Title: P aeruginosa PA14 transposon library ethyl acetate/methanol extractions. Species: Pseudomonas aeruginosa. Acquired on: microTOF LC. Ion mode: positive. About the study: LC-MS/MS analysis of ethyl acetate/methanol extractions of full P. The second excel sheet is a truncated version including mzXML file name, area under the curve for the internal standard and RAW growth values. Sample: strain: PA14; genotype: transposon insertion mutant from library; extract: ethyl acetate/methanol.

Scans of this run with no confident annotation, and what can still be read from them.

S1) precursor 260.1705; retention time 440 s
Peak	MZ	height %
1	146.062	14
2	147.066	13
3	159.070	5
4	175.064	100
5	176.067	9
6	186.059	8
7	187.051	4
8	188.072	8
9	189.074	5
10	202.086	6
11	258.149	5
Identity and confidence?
Reads as calcium adduct ion (CaC15H26N+). A better scan would help confirm this. Estimated probability 0.76.

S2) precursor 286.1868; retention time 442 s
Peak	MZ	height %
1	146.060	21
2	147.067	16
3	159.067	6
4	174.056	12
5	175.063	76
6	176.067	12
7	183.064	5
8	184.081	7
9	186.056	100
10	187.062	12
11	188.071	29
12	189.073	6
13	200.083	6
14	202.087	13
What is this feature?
Reads as calcium adduct ion (CaC15H29NNa+). Estimated probability 0.79.

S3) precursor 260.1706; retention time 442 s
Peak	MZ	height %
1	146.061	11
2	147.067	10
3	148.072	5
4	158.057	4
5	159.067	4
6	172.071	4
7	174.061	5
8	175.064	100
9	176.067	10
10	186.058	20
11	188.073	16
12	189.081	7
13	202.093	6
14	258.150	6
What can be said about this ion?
Reads as calcium adduct ion (CaC15H26N+). A better scan would help confirm this. Estimated probability 0.75.

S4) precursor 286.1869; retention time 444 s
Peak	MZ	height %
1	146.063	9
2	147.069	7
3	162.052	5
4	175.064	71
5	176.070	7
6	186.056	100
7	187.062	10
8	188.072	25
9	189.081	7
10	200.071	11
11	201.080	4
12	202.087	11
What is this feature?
Reads as calcium adduct ion (CaC15H29NNa+). Estimated probability 0.79.

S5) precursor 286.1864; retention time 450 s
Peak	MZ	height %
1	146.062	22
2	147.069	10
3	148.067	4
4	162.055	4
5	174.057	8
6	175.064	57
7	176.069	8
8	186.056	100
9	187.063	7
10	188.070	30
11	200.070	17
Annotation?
Reads as calcium adduct ion (CaC17H28N+). Estimated probability 0.81.

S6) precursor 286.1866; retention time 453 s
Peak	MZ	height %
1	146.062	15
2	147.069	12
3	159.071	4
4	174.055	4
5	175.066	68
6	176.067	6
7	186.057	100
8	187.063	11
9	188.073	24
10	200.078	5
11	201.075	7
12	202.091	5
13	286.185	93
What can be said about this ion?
Reads as calcium adduct ion (CaC15H29NNa+). Estimated probability 0.79.

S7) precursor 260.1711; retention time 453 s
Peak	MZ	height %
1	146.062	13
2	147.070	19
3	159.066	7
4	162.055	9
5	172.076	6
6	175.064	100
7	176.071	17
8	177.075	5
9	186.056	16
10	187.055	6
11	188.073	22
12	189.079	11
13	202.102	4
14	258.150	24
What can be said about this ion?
Reads as calcium adduct ion (CaC15H26N+). A better scan would help confirm this. Estimated probability 0.66.

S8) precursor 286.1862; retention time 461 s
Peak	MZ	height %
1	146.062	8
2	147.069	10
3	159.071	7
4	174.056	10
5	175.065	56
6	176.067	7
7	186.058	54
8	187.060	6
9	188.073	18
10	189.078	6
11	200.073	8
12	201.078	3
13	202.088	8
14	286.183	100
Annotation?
Reads as calcium adduct ion (CaC15H29NNa+). Estimated probability 0.79.

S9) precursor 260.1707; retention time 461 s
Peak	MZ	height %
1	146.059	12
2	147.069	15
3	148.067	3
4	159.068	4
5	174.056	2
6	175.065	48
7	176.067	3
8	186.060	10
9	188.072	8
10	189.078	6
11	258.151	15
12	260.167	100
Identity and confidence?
Reads as calcium adduct ion (CaC15H26N+). A better scan would help confirm this. Estimated probability 0.59.

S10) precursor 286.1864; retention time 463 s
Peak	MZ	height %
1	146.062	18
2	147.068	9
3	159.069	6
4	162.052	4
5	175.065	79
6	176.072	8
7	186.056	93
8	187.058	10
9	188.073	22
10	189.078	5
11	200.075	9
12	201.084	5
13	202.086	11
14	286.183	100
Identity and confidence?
Reads as calcium adduct ion (CaC17H28N+). Estimated probability 0.81.

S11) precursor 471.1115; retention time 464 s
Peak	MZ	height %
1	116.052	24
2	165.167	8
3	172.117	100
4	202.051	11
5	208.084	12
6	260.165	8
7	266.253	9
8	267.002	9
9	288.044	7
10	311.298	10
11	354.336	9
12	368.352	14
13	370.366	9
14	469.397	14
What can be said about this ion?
Tentative composition C26H16N4NaO4+. This ion alone may not settle the call.

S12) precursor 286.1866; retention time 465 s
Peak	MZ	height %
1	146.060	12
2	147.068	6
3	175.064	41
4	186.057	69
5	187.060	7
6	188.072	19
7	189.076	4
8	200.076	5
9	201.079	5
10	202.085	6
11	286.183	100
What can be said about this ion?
Reads as calcium adduct ion (CaC15H29NNa+). Estimated probability 0.79.

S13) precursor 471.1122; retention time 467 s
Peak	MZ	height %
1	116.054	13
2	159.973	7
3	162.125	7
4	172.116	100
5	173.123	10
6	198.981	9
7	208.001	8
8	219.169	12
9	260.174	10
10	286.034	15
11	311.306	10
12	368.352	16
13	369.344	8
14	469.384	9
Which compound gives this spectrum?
Tentative composition C26H16N4NaO4+. This ion alone may not settle the call.

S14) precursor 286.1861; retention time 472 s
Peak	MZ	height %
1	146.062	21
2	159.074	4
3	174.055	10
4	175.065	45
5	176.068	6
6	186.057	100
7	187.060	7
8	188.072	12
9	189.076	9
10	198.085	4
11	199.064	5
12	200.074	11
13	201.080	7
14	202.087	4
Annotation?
Reads as calcium adduct ion (CaC15H29NNa+). Estimated probability 0.79.

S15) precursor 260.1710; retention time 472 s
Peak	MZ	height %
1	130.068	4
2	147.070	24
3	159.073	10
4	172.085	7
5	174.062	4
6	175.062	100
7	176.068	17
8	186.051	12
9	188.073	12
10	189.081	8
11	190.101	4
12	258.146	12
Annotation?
Reads as calcium adduct ion (CaC15H26N+). A better scan would help confirm this. Estimated probability 0.68.

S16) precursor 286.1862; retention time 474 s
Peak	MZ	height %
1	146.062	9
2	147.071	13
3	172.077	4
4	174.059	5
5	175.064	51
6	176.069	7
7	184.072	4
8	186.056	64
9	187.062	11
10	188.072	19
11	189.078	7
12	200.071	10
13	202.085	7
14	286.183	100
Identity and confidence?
Reads as calcium adduct ion (CaC15H29NNa+). Estimated probability 0.79.

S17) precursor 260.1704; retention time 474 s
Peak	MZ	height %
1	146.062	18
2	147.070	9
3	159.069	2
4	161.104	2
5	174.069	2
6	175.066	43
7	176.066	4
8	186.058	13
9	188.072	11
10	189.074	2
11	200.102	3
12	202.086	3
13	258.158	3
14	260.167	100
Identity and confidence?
Reads as calcium adduct ion (CaC15H26N+). A better scan would help confirm this. Estimated probability 0.68.

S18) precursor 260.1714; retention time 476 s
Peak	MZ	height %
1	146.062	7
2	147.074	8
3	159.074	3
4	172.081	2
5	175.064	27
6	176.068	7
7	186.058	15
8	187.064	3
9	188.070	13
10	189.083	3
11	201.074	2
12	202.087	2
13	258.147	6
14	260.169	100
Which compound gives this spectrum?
Reads as calcium adduct ion (CaC15H26N+). A better scan would help confirm this. Estimated probability 0.70.

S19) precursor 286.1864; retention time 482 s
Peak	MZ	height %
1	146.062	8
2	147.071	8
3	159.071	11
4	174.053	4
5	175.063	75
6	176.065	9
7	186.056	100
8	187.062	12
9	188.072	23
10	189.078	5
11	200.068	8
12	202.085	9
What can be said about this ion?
Reads as calcium adduct ion (CaC15H29NNa+). Estimated probability 0.79.

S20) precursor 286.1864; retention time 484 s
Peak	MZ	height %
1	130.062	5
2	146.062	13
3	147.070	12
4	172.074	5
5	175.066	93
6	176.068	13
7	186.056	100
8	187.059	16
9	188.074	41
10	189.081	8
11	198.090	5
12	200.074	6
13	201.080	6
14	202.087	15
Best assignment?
Reads as calcium adduct ion (CaC15H29NNa+). Estimated probability 0.79.

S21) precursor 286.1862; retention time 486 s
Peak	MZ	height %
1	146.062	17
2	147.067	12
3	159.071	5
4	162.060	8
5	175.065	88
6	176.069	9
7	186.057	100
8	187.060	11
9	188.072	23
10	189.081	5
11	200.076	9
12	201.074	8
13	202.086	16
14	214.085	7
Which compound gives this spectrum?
Reads as calcium adduct ion (CaC15H29NNa+). Estimated probability 0.79.

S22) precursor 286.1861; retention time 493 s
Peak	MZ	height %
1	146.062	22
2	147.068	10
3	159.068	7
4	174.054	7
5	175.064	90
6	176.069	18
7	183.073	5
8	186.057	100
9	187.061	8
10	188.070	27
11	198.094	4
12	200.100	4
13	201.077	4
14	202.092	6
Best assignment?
Reads as calcium adduct ion (CaC15H29NNa+). Estimated probability 0.79.

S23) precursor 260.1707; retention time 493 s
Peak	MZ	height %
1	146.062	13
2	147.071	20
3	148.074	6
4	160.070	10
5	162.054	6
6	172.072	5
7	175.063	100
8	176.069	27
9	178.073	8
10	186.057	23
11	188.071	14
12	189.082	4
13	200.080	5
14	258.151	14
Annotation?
Reads as calcium adduct ion (CaC15H26N+). A better scan would help confirm this. Estimated probability 0.67.

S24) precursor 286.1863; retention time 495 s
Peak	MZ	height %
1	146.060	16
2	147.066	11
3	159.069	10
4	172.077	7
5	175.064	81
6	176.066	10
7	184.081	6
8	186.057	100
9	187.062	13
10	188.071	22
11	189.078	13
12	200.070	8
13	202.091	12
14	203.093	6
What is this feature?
Reads as calcium adduct ion (CaC15H29NNa+). Estimated probability 0.79.

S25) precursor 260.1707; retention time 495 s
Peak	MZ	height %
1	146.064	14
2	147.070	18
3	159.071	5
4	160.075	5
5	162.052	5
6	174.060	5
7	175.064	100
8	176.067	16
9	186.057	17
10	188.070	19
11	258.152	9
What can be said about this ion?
Reads as calcium adduct ion (CaC15H26N+). A better scan would help confirm this. Estimated probability 0.69.

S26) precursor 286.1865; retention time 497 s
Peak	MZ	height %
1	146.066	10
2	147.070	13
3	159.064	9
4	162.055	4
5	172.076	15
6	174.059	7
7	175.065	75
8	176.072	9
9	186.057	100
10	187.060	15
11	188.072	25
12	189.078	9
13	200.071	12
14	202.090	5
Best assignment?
Reads as calcium adduct ion (CaC17H28N+). Estimated probability 0.81.

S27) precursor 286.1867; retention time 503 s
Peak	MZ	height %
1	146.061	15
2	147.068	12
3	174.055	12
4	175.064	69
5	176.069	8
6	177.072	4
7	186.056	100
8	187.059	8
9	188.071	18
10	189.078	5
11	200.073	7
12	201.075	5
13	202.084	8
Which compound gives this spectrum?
Reads as calcium adduct ion (CaC15H29NNa+). Estimated probability 0.79.

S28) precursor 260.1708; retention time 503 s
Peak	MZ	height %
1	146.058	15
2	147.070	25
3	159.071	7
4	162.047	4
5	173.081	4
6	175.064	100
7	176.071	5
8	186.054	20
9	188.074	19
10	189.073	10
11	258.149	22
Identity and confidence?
Reads as calcium adduct ion (CaC15H26N+). A better scan would help confirm this. Estimated probability 0.74.

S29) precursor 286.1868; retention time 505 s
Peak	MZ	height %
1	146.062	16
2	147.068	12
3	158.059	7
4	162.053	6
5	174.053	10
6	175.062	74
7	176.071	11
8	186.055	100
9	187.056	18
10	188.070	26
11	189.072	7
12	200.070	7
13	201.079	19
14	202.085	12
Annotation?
Reads as calcium adduct ion (CaC15H29NNa+). Estimated probability 0.79.
